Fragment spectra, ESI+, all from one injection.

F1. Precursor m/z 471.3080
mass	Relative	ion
57.0704	6	C4H9+
64.9778	5
69.0702	8	C5H9+
71.0858	10	C5H11+
80.9481	12
89.0599	9
98.9842	56	C2H4KO2+
100.9885	6
155.0105	65	C5H8KO3+
156.0141	7
157.0146	7
173.0211	22	C5H10KO4+
229.0474	8	C8H14KO5+
288.8616	5
329.8098	7
345.2378	100
346.2410	19
471.3073	8	C24H48KO6+ precursor
Annotation?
C24H48KO6+; most likely C24H48O6 as [M+K]+. No structure assigned. Another ion of the same compound would help confirm this. (p = 0.89). Observed at 5.9 min.

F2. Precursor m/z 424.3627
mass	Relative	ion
89.0597	100
90.0631	3
133.0862	62
134.0893	4
151.0966	6	C6H15O4+
177.1122	8
195.1230	5	C8H19O5+
239.1489	60	C10H23O6+
240.1524	6
Best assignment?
[M+NH4]+ of C22H46O6; probably Laureth-5, CCCCCCCCCCCCOCCOCCOCCOCCOCCO or a near isomer. Likely class: Organooxygen compounds. (p = 0.78). Observed at 5.9 min.
Ranked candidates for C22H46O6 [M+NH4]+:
  Laureth-5, CCCCCCCCCCCCOCCOCCOCCOCCOCCO, p=0.49
  CCCCCCCCCCC(C)OCCOCCOCCOCCOCCO, p=0.17
  CCCCCCCCCC(CC)OCCOCCOCCOCCOCCO, p=0.09
  CCCCCCCC(CCCC)OCCOCCOCCOCCOCCO, p=0.04
  not listed, p=0.21

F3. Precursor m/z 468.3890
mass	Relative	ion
57.0340	3
57.0704	6	C4H9+
69.0702	5	C5H9+
71.0858	5	C5H11+
83.0856	7	C6H11+
89.0598	86
90.0632	3
97.1013	6	C7H13+
98.9842	40
133.0862	47
134.0894	4
155.0105	100
173.0212	14
177.1124	14
229.0471	12
283.1751	39	C12H27O7+
284.1788	5
Identity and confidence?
C24H54NO7+; most likely C24H50O7 as [M+NH4]+. No structure assigned. Likely class: Organooxygen compounds. (p = 0.83). Observed at 5.9 min.
Ranked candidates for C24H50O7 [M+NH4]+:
  Hexaethylene glycol monododecyl ether, CCCCCCCCCCCCOCCOCCOCCOCCOCCOCCO, p=0.16
  CCCCCCCC(CCCC)OCCOCCOCCOCCOCCOCCO, p=0.06
  CCCCCCCCCCC(C)OCCOCCOCCOCCOCCOCCO (in silico), p=0.05
  not listed, p=0.73

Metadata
Sample origin: Mus musculus
MS platform: Q Exactive
Preparation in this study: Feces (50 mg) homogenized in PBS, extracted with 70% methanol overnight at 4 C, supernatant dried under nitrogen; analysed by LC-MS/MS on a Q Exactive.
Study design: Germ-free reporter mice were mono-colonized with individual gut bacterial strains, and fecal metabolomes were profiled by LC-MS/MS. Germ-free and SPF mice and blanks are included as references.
Material: feces
Title: Mono-Colonized GF Reporter Mice
